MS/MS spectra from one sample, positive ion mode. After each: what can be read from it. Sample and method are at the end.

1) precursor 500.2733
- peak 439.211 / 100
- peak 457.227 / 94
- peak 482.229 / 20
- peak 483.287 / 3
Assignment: Composition C23H44NNaO7P+; not identified further. This scan alone may not settle the call. Some main peaks are unassigned, so the spectrum may be mixed. Retention time: 422 s.

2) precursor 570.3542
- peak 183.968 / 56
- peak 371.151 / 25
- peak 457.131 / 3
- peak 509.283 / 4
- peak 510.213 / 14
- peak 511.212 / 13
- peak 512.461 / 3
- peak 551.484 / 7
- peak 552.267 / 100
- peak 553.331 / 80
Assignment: Tentative composition C30H53NO7P+. This scan alone may not settle the call. Some main peaks are unassigned, so the spectrum may be mixed. Retention time: 427 s.

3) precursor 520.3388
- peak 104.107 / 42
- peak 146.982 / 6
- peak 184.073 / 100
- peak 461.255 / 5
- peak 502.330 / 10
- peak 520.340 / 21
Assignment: Fragments: 502.330 C26H49NO6P+, 184.073 C5H15NO4P+, 104.107 C5H14NO+. Ion C26H51NO7P+, likely [M+H]+ of C26H50NO7P; structure open. Class: Glycerophospholipids. Retention time: 432 s.

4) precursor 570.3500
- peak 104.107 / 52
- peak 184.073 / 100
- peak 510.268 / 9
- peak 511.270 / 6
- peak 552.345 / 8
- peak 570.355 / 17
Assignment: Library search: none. Ranked ion formulas (unconfirmed): C30H49N3NaO6+ (77% of fragment height). Small ions: 104.107 C5H14NO+. Often a marker: 104.107 (choline); isomers are possible. Retention time: 437 s.

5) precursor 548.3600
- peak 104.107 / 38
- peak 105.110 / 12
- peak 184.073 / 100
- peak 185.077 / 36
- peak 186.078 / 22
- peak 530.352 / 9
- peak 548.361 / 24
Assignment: Tentatively the lipid LPC 20:3 (C28H52NO7P, [M+H]+). The selected precursor is its M+2 isotope peak. Retention time: 438 s.

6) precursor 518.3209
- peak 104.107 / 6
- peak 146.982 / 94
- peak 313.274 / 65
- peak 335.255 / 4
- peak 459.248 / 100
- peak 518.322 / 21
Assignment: Tentatively the lipid LPC 16:0 (C24H50NO7P, [M+Na]+). Retention time: 440 s.

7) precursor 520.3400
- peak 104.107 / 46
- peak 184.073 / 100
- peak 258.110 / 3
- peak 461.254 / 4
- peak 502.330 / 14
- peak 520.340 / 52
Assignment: Ion C26H51NO7P+, likely [M+H]+ of C26H50NO7P; structure open. Class: Glycerophospholipids. Retention time: 443 s.

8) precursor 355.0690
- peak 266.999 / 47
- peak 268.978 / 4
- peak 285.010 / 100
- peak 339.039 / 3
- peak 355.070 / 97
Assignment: Reads as siloxane background ion. Retention time: 444 s.

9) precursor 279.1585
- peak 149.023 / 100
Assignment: Tentatively Dibutyl phthalate, CCCCOC(=O)c1ccccc1C(=O)OCCCC or a related isomer (C16H22O4, [M+H]+). Class: Benzene and substituted derivatives. Retention time: 445 s.
Possible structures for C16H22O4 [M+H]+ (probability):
  Dibutyl phthalate, CCCCOC(=O)c1ccccc1C(=O)OCCCC: 52%
  Diisobutyl phthalate, CC(C)COC(=O)c1ccccc1C(=O)OCC(C)C: 7%
  MEHP, CCCCC(CC)COC(=O)c1ccccc1C(=O)O: 5%
  something else: 36%

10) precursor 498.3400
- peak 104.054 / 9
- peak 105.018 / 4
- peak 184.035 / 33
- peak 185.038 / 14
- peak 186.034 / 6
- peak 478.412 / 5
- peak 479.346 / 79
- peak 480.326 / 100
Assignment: Tentative composition C27H48NO7+. This scan alone may not settle the call. Retention time: 450 s.

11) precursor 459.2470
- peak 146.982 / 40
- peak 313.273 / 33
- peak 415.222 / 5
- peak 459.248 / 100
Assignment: Fragments: 415.222 C19H37NaO6P+, 313.273 C19H37O3+, 146.982 C2H5NaO4P+. Tentatively C=COP(=O)(O)OCC(O)COC(=O)CCCCCCCCCCCCCCC or a related isomer (C21H41O7P, [M+Na]+). Class: Glycerophospholipids. Retention time: 453 s.
Possible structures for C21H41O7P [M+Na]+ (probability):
  C=COP(=O)(O)OCC(O)COC(=O)CCCCCCCCCCCCCCC: 25%
  CCCCCCCCCCCCCCCC(=O)OCC(O)COP1(=O)OCCO1 (in silico): 10%
  something else: 65%

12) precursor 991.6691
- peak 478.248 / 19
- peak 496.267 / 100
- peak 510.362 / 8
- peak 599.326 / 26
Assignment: Composition C48H101N2O14P2+; not identified further. This scan alone may not settle the call. Retention time: 457 s.

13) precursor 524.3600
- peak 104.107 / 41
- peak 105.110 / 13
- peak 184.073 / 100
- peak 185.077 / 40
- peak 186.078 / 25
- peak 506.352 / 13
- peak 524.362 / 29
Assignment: Tentative composition C26H53NO7P+. The selected precursor is its M+2 isotope peak. Retention time: 464 s.

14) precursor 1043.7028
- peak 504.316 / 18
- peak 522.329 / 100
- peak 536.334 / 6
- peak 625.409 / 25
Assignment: Tentative composition C52H105N2O14P2+. This scan alone may not settle the call. Some main peaks are unassigned, so the spectrum may be mixed. Retention time: 466 s.

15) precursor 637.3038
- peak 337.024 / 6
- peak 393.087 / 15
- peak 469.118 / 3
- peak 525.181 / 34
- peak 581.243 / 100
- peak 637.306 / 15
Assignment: Tentative composition C33H51O8P2+. Another ion of the same compound would help confirm this. Retention time: 476 s.

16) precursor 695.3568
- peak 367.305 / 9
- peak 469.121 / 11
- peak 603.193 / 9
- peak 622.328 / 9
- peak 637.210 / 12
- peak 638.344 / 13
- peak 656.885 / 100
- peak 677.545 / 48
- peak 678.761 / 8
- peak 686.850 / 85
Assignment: Tentative composition C35H57N2O8P2+. Another ion of the same compound would help confirm this. Some main peaks are unassigned, so the spectrum may be mixed. Retention time: 477 s.

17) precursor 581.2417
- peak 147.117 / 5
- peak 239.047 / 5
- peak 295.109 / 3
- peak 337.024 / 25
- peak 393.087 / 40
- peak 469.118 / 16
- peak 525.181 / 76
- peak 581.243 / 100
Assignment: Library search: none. Ranked ion formulas (unconfirmed): C29H43O8P2+ (97% of fragment height). Mass differences fit C4H8 to 525.181. Small ions: 147.117 C11H15+. Retention time: 483 s.

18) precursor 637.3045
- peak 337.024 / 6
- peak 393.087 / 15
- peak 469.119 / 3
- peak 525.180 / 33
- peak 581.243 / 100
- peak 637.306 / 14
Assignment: Tentative composition C33H51O8P2+. Another ion of the same compound would help confirm this. Retention time: 485 s.

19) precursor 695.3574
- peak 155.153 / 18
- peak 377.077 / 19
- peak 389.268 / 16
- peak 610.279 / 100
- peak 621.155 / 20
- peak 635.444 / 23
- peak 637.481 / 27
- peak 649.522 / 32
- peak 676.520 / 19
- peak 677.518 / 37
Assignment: Tentative composition C35H57N2O8P2+. Another ion of the same compound would help confirm this. Retention time: 486 s.

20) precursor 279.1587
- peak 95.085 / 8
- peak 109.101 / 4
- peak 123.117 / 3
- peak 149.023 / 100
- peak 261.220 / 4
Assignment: Tentatively Dibutyl phthalate, CCCCOC(=O)c1ccccc1C(=O)OCCCC or a related isomer (C16H22O4, [M+H]+). Class: Benzene and substituted derivatives. Retention time: 488 s.
Possible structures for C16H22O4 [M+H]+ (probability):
  Dibutyl phthalate, CCCCOC(=O)c1ccccc1C(=O)OCCCC: 51%
  Diisobutyl phthalate, CC(C)COC(=O)c1ccccc1C(=O)OCC(C)C: 7%
  MEHP, CCCCC(CC)COC(=O)c1ccccc1C(=O)O: 5%
  something else: 37%

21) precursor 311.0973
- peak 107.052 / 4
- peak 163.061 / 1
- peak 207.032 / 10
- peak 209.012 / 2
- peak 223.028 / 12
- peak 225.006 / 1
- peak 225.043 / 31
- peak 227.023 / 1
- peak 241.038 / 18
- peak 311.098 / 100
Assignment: Reads as siloxane background ion. Retention time: 493 s.

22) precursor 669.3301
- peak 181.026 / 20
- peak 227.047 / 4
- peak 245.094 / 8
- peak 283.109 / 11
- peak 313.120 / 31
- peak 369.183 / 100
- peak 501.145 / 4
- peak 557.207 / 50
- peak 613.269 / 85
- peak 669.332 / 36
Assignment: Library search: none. Ranked ion formulas (unconfirmed): C34H55O9P2+ (100% of fragment height). Mass differences fit C4H8 to 613.269. Retention time: 496 s.

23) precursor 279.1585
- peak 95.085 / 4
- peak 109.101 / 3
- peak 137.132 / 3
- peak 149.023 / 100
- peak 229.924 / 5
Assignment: Peaks explained: 149.023 C8H5O3+, 95.085 C7H11+. Tentatively Dibutyl phthalate, CCCCOC(=O)c1ccccc1C(=O)OCCCC or a related isomer (C16H22O4, [M+H]+). Class: Benzene and substituted derivatives. Retention time: 497 s.
Possible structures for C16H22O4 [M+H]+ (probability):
  Dibutyl phthalate, CCCCOC(=O)c1ccccc1C(=O)OCCCC: 51%
  Diisobutyl phthalate, CC(C)COC(=O)c1ccccc1C(=O)OCC(C)C: 7%
  MEHP, CCCCC(CC)COC(=O)c1ccccc1C(=O)O: 5%
  something else: 37%

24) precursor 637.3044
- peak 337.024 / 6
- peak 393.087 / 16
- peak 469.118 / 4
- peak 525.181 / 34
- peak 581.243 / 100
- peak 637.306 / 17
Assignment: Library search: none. Ranked ion formulas (unconfirmed): C29H49O15+ (92% of fragment height). Mass differences fit C4H8 to 581.243. Retention time: 497 s.

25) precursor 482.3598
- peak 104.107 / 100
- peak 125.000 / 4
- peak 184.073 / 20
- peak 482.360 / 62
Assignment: Likely the lipid LPC O-16:0 (C24H52NO6P, [M+H]+). Retention time: 498 s.

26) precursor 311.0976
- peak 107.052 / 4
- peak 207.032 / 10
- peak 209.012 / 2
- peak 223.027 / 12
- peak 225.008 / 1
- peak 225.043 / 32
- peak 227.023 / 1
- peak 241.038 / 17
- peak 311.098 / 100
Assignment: Reads as siloxane background ion. Retention time: 503 s.

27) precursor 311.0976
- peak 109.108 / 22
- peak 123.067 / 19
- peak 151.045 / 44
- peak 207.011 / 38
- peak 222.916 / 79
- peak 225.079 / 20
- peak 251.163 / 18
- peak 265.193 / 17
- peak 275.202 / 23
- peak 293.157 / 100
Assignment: Reads as siloxane background ion. This scan alone may not settle the call. Retention time: 503 s.

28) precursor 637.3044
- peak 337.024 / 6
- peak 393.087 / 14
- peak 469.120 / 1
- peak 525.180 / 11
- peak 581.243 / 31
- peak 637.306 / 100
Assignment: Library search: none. Ranked ion formulas (unconfirmed): C29H49O15+ (100% of fragment height). If right, neutral C29H48O15, [M+H]+. Mass differences fit C4H8 to 581.243. Retention time: 506 s.

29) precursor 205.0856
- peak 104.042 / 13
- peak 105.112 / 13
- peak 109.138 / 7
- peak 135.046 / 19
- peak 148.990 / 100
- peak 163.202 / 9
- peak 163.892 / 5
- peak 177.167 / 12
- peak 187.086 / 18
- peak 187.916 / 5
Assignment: Tentative composition C12H13O3+. This scan alone may not settle the call. Some main peaks are unassigned, so the spectrum may be mixed. Retention time: 510 s.

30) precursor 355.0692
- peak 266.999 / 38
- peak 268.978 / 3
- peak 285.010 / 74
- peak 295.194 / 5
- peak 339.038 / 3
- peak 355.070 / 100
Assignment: Reads as siloxane background ion. Retention time: 517 s.

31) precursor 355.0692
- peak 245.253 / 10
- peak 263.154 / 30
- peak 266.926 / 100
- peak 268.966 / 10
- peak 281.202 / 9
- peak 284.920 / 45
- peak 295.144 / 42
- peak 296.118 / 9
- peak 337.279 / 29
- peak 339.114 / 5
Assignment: Reads as siloxane background ion. This scan alone may not settle the call. Retention time: 517 s.

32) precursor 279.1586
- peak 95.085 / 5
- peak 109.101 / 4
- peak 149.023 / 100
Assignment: Peaks explained: 149.023 C8H5O3+, 95.085 C7H11+. Tentatively Dibutyl phthalate, CCCCOC(=O)c1ccccc1C(=O)OCCCC or a related isomer (C16H22O4, [M+H]+). Class: Benzene and substituted derivatives. Retention time: 517 s.
Possible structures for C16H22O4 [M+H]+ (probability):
  Dibutyl phthalate, CCCCOC(=O)c1ccccc1C(=O)OCCCC: 52%
  Diisobutyl phthalate, CC(C)COC(=O)c1ccccc1C(=O)OCC(C)C: 7%
  MEHP, CCCCC(CC)COC(=O)c1ccccc1C(=O)O: 5%
  something else: 36%

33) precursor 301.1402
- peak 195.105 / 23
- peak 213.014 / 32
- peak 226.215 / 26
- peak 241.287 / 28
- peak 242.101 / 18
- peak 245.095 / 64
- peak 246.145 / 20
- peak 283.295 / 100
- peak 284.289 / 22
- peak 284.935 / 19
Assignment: Tentative composition C16H22NaO4+. Retention time: 520 s.

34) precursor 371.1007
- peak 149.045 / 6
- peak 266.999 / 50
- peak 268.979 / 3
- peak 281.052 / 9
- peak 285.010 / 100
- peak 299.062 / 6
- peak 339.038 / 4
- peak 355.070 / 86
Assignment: Reads as siloxane background ion. This scan alone may not settle the call. Retention time: 521 s.

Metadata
Instrument: LTQ Velos ETD
Run type: pooled QC
Method: LC-MS/MS lipidomics positive mode
Title: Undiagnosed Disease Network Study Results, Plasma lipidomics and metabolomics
